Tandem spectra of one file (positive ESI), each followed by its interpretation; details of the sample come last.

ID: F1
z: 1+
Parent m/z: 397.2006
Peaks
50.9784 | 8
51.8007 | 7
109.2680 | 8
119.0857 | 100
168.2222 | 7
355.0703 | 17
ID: Ion formula probably C24H29O5+. (p = 0.52). Eluted at 49 s.
Peak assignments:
- 119.0857 C9H11+

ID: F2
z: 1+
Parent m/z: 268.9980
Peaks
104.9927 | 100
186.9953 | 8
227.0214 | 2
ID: Reads as salt cluster ion (C6H9O6Na4+). A better scan would help confirm this. (p = 0.95). Eluted at 49 s.

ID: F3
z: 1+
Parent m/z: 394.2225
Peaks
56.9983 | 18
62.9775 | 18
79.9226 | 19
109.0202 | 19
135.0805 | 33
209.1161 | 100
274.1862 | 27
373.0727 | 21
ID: Ion formula probably C21H32NO6+. Eluted at 59 s.

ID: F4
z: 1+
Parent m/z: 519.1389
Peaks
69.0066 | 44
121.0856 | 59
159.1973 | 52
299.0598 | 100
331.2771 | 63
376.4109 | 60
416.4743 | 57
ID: Reads as siloxane background ion. A better scan would help confirm this. (p = 0.93). Eluted at 56 s.

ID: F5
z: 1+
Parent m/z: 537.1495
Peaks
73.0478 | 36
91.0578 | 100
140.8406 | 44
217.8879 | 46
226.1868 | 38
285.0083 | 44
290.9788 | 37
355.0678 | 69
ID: Reads as siloxane background ion. A better scan would help confirm this. (p = 0.93). Eluted at 59 s.

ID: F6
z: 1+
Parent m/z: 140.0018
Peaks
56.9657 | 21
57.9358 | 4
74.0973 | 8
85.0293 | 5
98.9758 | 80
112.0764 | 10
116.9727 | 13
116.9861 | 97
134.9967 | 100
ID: Reads as inorganic or metal-containing ion. (p = 0.80). Eluted at 65 s.

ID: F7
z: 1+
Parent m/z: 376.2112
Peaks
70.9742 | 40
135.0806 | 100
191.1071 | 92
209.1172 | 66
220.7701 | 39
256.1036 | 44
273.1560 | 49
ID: Likely Bisphenol A (2,3-dihydroxypropyl) glycidyl ether, CC(C)(c1ccc(OCC(O)CO)cc1)c1ccc(OCC2CO2)cc1 (C21H26O5, [M+NH4]+). Likely class: Benzene and substituted derivatives. (p = 0.82). Eluted at 50 s.
Structure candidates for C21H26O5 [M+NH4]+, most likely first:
- Bisphenol A (2,3-dihydroxypropyl) glycidyl ether, CC(C)(c1ccc(OCC(O)CO)cc1)c1ccc(OCC2CO2)cc1 (82%)
- other (18%)
Peak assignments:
- 135.0806 C9H11O+
- 191.1071 C12H15O2+ (piece *C(C)(C)c1ccc(OCC2CO2)cc1)
- 209.1172 C12H17O3+ (piece *C(C)(C)c1ccc(OCC(O)CO)cc1)

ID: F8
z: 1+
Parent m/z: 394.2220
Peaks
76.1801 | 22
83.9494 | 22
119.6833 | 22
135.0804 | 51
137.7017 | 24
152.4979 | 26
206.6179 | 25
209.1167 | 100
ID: Likely Bisphenol A bis(2,3-dihydroxypropyl) ether, CC(C)(c1ccc(OCC(O)CO)cc1)c1ccc(OCC(O)CO)cc1 (C21H28O6, [M+NH4]+). Eluted at 49 s.

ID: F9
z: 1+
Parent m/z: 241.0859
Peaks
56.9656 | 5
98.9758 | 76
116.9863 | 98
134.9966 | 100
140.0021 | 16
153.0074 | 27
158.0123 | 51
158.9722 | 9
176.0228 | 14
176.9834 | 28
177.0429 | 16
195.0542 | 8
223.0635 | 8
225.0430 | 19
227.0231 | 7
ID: Reads as calcium adduct ion (CaC9H17N2O3+). (p = 0.76). Eluted at 63 s.

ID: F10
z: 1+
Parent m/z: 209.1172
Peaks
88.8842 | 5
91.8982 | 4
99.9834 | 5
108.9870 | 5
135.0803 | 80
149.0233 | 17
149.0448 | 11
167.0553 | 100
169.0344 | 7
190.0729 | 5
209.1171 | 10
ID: The ion is C12H17O3+. May be an in-source fragment. Some main peaks are unassigned, so the spectrum may be mixed. The spectrum may be mixed. Eluted at 63 s.

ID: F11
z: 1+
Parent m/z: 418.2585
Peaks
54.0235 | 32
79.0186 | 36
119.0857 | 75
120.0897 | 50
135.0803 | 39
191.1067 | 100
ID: Ion formula probably C24H36NO5+. (p = 0.61). Eluted at 52 s.
Peak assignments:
- 79.0186 C5H3O+
- 119.0857 C9H11+
- 135.0803 C9H11O+
- 191.1067 C12H15O2+

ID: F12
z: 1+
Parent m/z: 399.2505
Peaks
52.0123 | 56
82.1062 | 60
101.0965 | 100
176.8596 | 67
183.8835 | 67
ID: [M+H]+ of C18H39O7P; a weak lead is Tri(butoxyethyl)phosphate, CCCCOCCOP(=O)(OCCOCCCC)OCCOCCCC or something close to it. Some main peaks are unassigned, so the spectrum may be mixed. Eluted at 63 s.

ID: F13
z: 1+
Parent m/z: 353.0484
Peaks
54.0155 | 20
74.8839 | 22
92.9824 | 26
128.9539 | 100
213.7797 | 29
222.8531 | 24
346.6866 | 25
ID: Reads as inorganic or metal-containing ion. (p = 0.65). Eluted at 53 s.

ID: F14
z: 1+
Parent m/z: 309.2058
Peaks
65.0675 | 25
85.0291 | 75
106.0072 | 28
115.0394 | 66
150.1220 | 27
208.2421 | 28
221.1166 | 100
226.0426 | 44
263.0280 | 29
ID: Ion formula probably C18H29O4+. A better scan would help confirm this. Eluted at 65 s.

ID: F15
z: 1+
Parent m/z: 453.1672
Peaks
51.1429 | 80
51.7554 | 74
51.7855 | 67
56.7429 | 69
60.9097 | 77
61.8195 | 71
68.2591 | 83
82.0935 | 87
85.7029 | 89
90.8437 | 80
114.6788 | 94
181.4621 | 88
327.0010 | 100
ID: Ion formula probably C24H30KO6+. Another ion of the same compound would help confirm this. Some main peaks are unassigned, so the spectrum may be mixed. Eluted at 64 s.

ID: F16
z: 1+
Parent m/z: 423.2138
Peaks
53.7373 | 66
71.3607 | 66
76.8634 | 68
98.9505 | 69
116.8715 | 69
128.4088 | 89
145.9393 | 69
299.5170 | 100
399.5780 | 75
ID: Ion formula probably C24H32NaO5+. Another ion of the same compound would help confirm this. Some main peaks are unassigned, so the spectrum may be mixed. Eluted at 62 s.

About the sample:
Sample origin: Homo sapiens
Instrument: Thermo Scientific Q Exactive Orbitrap
This injection: treatment: intracerebroventricular transplantation of allogeneic neural stem cells; material: cerebrospinal fluid; method: lipidomics positive mode; clinical group: secondary progressive multiple sclerosis; time: run-in end (before transplantation); time group: REND
Study: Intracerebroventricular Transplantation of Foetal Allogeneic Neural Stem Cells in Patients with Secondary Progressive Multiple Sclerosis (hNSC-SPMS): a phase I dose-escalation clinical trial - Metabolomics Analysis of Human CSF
